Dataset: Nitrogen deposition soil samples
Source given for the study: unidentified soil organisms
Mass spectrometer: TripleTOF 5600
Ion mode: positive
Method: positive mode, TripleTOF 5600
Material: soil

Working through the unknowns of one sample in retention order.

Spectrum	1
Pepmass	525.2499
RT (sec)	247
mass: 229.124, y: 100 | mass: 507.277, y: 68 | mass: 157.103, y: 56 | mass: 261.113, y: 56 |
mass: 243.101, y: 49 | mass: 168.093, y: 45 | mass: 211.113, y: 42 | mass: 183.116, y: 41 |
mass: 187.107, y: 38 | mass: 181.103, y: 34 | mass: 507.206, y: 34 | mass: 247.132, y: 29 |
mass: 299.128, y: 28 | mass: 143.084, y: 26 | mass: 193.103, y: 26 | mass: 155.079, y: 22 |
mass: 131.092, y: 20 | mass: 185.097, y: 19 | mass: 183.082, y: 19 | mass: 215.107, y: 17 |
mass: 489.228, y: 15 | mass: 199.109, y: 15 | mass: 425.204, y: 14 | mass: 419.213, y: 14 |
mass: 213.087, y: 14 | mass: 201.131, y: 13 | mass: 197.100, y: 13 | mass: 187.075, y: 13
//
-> Best ion formula, uncertain: C30H37O8+. Class: Prenol lipids. Estimated probability 0.69.
Annotated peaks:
143.084 C11H11+
157.103 C12H13+
181.103 C14H13+
183.082 C13H11O+
183.116 C14H15+
185.097 C13H13O+
187.075 C12H11O2+
193.103 C15H13+
211.113 C15H15O+
215.107 C14H15O2+
229.124 C15H17O2+
243.101 C15H15O3+
247.132 C15H19O3+
261.113 C15H17O4+
299.128 C18H19O4+
489.228 C30H33O6+ (2 H2O lost)

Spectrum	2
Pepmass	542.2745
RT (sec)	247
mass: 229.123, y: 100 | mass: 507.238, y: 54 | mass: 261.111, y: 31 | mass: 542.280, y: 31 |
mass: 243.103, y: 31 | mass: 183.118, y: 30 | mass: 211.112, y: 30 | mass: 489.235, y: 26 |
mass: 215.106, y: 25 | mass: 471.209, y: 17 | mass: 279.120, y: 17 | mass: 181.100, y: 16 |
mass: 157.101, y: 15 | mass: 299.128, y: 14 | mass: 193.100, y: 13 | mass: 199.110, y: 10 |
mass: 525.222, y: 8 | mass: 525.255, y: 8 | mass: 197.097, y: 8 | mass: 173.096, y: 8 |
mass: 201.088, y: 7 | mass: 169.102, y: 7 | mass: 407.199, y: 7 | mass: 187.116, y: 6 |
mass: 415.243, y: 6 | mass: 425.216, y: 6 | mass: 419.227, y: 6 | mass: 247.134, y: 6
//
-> Ion formula C30H40NO8+; adduct and structure open. This scan alone may not settle the call. Estimated probability 0.97.
Annotated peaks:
157.101 C12H13+
169.102 C13H13+
173.096 C12H13O+
183.118 C14H15+
193.100 C15H13+
197.097 C14H13O+
211.112 C15H15O+
215.106 C14H15O2+
229.123 C15H17O2+
243.103 C15H15O3+
247.134 C15H19O3+
261.111 C15H17O4+
279.120 C22H15+
299.128 C18H19O4+
407.199 C29H27O2+
425.216 C22H33O8+
507.238 C30H35O7+ (H2O + NH3 lost)
542.280 C30H40NO8+ precursor

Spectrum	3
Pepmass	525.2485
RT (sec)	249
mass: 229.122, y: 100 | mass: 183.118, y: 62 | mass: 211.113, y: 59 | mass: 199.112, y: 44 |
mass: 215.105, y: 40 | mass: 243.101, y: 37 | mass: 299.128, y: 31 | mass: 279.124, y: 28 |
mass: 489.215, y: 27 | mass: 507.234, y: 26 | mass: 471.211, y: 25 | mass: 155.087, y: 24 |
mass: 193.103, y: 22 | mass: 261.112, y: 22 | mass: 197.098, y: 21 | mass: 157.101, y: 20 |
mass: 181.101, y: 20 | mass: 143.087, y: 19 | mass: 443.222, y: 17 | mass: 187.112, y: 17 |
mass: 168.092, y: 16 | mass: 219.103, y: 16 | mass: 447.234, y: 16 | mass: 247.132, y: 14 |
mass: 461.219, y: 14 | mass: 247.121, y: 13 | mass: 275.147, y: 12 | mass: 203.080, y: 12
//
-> Best ion formula, uncertain: C30H37O8+. Estimated probability 0.83.
Annotated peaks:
143.087 C11H11+
155.087 C12H11+
157.101 C12H13+
181.101 C14H13+
183.118 C14H15+
187.112 C13H15O+
193.103 C15H13+
197.098 C14H13O+
199.112 C14H15O+
211.113 C15H15O+
219.103 C13H15O3+
229.122 C15H17O2+
243.101 C15H15O3+
247.132 C15H19O3+
261.112 C15H17O4+
275.147 C13H23O6+
279.124 C15H19O5+
299.128 C18H19O4+
443.222 C29H31O4+ (CH6O4 lost)
461.219 C25H33O8+ (C5H4 lost)

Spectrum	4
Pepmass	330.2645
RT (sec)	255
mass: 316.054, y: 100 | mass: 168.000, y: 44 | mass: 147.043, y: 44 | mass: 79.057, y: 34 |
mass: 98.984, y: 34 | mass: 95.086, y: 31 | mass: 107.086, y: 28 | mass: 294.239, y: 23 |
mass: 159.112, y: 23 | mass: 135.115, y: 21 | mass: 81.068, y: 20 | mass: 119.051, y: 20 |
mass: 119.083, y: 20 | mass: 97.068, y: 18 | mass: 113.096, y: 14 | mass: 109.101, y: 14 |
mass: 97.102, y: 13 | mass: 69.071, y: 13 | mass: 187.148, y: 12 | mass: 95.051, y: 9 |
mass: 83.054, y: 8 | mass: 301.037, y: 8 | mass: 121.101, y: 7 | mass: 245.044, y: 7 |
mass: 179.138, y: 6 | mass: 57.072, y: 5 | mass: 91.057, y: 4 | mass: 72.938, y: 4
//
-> Best ion formula, uncertain: C18H36NO4+. Some main peaks are unassigned, so the spectrum may be mixed.

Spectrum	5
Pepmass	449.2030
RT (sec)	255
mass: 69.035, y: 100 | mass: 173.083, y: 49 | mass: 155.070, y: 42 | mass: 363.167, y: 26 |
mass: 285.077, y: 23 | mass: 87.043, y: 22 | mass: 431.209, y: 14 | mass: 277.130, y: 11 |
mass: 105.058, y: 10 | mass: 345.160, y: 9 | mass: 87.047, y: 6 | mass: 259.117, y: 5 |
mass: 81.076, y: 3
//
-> [M+H]+ of C20H32O11, probably CC(O)CC(=O)OC(C)CC(=O)OC(C)CC(=O)OC(C)CC(=O)OC(C)CC(=O)O. Class: Carboxylic acids and derivatives. Estimated probability 0.73.
Ranked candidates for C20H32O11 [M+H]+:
0.73 CC(O)CC(=O)OC(C)CC(=O)OC(C)CC(=O)OC(C)CC(=O)OC(C)CC(=O)O
0.27 other
Annotated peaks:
69.035 C4H5O+
87.043 C4H7O2+
155.070 C8H11O3+
259.117 C12H19O6+
277.130 C12H21O7+
363.167 C16H27O9+ (C4H6O2 lost)

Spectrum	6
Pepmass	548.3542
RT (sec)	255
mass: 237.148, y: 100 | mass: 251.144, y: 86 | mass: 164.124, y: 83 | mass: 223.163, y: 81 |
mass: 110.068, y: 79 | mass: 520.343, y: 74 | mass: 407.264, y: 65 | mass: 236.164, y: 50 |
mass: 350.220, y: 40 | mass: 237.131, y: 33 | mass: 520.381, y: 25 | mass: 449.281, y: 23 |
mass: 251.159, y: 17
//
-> Ion C27H46N7O5+, likely [M+H]+ of C27H45N7O5; structure open. This scan alone may not settle the call. Estimated probability 0.73.
Annotated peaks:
237.131 C6H17N6O4+
251.144 C18H19O+
350.220 C17H28N5O3+
407.264 C21H35N4O4+

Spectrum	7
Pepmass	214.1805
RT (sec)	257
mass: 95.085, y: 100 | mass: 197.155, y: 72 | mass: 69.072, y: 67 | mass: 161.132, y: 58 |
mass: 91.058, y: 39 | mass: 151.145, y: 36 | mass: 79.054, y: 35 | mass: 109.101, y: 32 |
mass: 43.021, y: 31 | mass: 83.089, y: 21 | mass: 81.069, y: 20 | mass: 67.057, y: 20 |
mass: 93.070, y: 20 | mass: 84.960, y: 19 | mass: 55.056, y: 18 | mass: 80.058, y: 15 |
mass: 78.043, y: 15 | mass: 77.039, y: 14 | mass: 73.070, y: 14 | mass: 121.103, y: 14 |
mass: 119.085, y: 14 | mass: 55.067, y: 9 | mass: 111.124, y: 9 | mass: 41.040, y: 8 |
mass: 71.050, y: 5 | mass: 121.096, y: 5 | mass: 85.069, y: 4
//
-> Ion formula C12H24NO2+; adduct and structure open. This scan alone may not settle the call. Estimated probability 0.97.
Annotated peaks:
71.050 C4H7O+
77.039 C6H5+
79.054 C6H7+
81.069 C6H9+
93.070 C7H9+
95.085 C7H11+
109.101 C8H13+
119.085 C9H11+ (C3H13NO2 lost)
121.103 C9H13+ (C3H11NO2 lost)
161.132 C12H17+ (2 H2O + NH3 lost)
197.155 C12H21O2+ (NH3 lost)

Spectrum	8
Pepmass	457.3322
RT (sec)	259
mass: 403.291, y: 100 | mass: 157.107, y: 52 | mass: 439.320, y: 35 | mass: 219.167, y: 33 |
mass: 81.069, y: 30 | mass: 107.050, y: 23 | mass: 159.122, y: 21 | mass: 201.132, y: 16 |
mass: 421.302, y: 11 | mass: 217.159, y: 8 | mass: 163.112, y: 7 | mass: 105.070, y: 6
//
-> Best ion formula, uncertain: C29H45O4+.

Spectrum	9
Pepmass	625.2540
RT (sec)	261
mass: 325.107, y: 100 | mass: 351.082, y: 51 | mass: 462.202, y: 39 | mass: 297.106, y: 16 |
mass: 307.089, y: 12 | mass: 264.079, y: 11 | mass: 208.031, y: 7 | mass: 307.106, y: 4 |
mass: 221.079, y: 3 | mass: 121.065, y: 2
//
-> [M+H]+ of C36H36N2O8; probably Grossamide or its isomer, COc1cc(C2Oc3c(OC)cc(C=CC(=O)NCCc4ccc(O)cc4)cc3C2C(=O)NCCc2ccc(O)cc2)ccc1O or a near isomer. Estimated probability 0.85.
Ranked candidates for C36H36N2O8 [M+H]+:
0.25 Grossamide or its isomer, COc1cc(C2Oc3c(OC)cc(C=CC(=O)NCCc4ccc(O)cc4)cc3C2C(=O)NCCc2ccc(O)cc2)ccc1O
0.03 COc1cc(O)cc(C2Oc3c(OC)cc(C=CC(=O)NCCc4ccc(O)cc4)cc3C2C(=O)NCCc2ccc(O)cc2)c1
0.72 other
Annotated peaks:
297.106 C13H17N2O6+
307.089 C21H11N2O+
351.082 C15H15N2O8+

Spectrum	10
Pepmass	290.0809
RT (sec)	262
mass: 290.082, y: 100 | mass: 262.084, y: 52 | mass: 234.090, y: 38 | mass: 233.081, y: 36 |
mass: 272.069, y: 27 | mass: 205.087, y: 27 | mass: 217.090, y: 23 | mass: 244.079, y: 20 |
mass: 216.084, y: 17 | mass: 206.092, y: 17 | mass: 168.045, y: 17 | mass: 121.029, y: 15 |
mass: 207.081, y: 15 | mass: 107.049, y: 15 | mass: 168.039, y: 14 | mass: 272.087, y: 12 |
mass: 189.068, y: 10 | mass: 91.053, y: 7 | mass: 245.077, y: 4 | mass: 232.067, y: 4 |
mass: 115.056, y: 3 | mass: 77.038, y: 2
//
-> Ion formula C18H12NO3+; adduct and structure open. This scan alone may not settle the call.

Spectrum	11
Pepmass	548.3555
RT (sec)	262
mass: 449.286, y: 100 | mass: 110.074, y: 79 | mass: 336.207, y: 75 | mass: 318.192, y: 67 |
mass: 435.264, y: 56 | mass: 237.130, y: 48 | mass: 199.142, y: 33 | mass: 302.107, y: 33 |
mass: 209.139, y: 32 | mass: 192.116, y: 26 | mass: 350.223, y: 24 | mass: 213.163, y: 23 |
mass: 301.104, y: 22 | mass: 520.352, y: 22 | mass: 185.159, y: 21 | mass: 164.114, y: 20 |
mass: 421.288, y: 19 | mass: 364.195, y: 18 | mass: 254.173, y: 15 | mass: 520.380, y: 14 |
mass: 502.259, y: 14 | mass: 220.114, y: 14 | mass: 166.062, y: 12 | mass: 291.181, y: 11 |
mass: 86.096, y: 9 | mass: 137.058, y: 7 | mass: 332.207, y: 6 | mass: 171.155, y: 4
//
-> Ion C27H46N7O5+, likely [M+H]+ of C27H45N7O5; structure open. This scan alone may not settle the call. Estimated probability 0.74.
Annotated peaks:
86.096 C5H12N+
166.062 C7H8N3O2+
213.163 C16H21+
336.207 C16H26N5O3+
350.223 C17H28N5O3+
364.195 C17H26N5O4+
449.286 C22H37N6O4+ (C5H9NO lost)

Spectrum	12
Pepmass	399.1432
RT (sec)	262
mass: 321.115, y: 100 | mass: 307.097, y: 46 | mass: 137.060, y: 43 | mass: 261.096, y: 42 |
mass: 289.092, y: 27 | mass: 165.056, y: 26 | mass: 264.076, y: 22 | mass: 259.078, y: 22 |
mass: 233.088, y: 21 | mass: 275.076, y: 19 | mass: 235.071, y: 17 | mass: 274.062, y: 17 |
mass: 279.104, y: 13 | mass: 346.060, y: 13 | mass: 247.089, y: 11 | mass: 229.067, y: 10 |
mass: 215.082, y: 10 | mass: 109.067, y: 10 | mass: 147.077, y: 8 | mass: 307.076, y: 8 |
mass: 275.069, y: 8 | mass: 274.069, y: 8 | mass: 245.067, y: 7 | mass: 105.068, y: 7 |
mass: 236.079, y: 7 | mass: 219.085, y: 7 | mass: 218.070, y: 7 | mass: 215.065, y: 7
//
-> Tentatively COc1cc(C2Oc3c(OC)cc(C=CC=O)cc3C2COC(C)=O)ccc1O or a related isomer (C22H22O7, [M+H]+). This scan alone may not settle the call. Estimated probability 0.51.
Ranked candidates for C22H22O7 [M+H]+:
0.34 COc1cc(C2Oc3c(OC)cc(C=CC=O)cc3C2COC(C)=O)ccc1O
0.66 other
Annotated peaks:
137.060 C8H9O2+
165.056 C9H9O3+
219.085 C9H15O6+
245.067 C10H13O7+
261.096 C11H17O7+
279.104 C18H15O3+
307.097 C19H15O4+ (C3H8O3 lost)
321.115 C20H17O4+ (C2H6O3 lost)

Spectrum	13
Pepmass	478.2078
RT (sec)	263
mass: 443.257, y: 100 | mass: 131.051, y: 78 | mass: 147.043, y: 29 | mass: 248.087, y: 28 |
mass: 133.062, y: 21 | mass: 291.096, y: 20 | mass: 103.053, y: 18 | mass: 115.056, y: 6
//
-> Ion formula C24H32NO9+; adduct and structure open. This scan alone may not settle the call.

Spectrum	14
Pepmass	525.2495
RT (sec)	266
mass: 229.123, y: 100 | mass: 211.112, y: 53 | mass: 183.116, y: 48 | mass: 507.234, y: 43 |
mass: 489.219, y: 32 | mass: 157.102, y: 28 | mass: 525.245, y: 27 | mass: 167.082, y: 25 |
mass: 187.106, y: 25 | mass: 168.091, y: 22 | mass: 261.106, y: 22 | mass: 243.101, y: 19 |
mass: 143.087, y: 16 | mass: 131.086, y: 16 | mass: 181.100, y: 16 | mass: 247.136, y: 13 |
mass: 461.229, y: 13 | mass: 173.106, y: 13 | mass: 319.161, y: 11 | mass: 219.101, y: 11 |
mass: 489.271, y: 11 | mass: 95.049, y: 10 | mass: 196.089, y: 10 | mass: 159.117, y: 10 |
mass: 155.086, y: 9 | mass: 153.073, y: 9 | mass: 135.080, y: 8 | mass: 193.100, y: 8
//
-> Best ion formula, uncertain: C30H37O8+. Estimated probability 0.58.
Annotated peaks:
95.049 C6H7O+
131.086 C10H11+
135.080 C9H11O+
143.087 C11H11+
155.086 C12H11+
157.102 C12H13+
159.117 C12H15+
181.100 C14H13+
183.116 C14H15+
193.100 C15H13+
211.112 C15H15O+
219.101 C13H15O3+
229.123 C15H17O2+
243.101 C15H15O3+
247.136 C15H19O3+
461.229 C29H33O5+ (CH2O2 + H2O lost)
525.245 C30H37O8+ precursor

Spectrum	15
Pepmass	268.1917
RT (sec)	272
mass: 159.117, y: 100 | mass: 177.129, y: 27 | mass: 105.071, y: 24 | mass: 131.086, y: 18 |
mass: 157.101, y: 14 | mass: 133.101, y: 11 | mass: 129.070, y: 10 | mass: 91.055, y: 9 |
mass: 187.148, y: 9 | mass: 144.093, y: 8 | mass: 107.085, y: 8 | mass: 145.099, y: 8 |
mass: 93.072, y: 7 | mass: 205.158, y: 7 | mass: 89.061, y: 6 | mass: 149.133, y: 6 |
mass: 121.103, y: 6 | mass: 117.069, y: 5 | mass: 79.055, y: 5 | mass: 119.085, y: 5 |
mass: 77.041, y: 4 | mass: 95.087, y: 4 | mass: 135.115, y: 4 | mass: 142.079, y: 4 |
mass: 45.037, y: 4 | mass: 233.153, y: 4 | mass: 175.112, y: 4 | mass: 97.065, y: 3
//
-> Ion C15H26NO3+, likely [M+NH4]+ of C15H22O3; structure open. Estimated probability 0.82.
Annotated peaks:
79.055 C6H7+
91.055 C7H7+
95.087 C7H11+
105.071 C8H9+
107.085 C8H11+
117.069 C9H9+
119.085 C9H11+
121.103 C9H13+
129.070 C10H9+
131.086 C10H11+
133.101 C10H13+
149.133 C11H17+
157.101 C12H13+
159.117 C12H15+
177.129 C12H17O+ (C3H9NO2 lost)
187.148 C14H19+ (CH7NO3 lost)
205.158 C14H21O+ (CH5NO2 lost)
